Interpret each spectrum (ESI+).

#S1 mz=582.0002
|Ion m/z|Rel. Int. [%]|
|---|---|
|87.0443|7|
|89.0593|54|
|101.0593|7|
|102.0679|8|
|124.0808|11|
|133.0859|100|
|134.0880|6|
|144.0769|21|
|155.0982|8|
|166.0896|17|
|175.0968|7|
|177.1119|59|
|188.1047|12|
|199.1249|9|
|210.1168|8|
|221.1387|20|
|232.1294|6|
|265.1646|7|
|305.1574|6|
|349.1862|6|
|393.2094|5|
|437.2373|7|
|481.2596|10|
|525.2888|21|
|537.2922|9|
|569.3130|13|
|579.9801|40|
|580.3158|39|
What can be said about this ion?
Small ions: 144.0769 C5H10N3O2+, 133.0859 C6H13O3+, 101.0593 C5H9O2+, 89.0593 C4H9O2+, 87.0443 C4H7O2+. No formula scored well. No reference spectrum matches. Retention time: 259 s.

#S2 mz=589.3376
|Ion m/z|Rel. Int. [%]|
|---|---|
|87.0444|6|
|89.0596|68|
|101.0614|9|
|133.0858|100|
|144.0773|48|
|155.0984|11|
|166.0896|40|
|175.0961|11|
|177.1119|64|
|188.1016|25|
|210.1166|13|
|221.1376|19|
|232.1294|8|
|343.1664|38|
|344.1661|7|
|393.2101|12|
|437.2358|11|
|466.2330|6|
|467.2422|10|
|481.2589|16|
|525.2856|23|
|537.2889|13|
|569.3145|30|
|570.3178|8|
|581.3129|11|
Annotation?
Tentative composition C29H45N6O7+. The call may need more than this one scan. Retention time: 259 s.
Annotated peaks: 87.0444 C4H7O2+ | 144.0773 C5H10N3O2+ | 175.0961 C8H15O4+ | 232.1294 C9H18N3O4+ | 393.2101 C14H29N6O7+ loss of C15H16 | 466.2330 C26H32N3O5+ loss of C3H13N3O2

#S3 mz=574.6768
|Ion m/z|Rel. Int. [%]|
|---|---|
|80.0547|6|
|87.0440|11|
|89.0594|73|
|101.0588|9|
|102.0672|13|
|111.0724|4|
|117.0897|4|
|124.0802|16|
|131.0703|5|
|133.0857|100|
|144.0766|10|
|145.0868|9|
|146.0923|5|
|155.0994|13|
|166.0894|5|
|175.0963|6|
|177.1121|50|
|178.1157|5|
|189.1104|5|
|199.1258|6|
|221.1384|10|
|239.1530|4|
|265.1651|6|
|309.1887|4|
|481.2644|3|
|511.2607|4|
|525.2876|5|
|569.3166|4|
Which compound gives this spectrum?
Small ions: 146.0923 C5H12N3O2+, 144.0766 C5H10N3O2+, 133.0857 C6H13O3+, 89.0594 C4H9O2+, 87.0440 C4H7O2+. No formula scored well. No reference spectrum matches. Retention time: 259 s.

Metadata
Organism: Homo sapiens
Mass spectrometer: maXis
Preparation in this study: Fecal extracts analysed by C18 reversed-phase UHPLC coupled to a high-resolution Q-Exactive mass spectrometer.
Clinical group: Crohn's disease
Material: feces
Title: IBD Severity Part 2 Human Samples
Keywords: Human, IBD, Fecal, Serum
MassIVE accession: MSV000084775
